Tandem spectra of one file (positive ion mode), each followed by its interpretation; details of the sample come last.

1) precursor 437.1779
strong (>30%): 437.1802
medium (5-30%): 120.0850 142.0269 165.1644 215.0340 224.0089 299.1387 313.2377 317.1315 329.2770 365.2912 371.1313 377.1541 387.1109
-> Ion formula probably C20H30NaO9+. This scan alone may not settle the call. RT 4.3 min.

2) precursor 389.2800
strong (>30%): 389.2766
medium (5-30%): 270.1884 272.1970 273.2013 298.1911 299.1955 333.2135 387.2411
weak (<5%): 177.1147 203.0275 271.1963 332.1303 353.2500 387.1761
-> Ion formula probably C23H37N2O3+. RT 4.3 min.

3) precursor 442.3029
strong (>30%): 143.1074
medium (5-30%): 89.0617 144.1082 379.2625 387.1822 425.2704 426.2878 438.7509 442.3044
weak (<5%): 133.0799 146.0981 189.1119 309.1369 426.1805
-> Ion formula probably C20H44NO9+. This scan alone may not settle the call. RT 4.4 min.

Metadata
Organism or sample type: Homo sapiens
Acquired on: maXis impact HD
Preparation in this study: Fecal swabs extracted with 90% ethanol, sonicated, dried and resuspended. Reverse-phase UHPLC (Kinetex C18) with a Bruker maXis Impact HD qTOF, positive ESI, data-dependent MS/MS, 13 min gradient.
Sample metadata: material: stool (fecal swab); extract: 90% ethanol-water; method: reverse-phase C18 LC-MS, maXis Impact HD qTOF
Project: American Gut Phase 1 - Metabolomics
Accession: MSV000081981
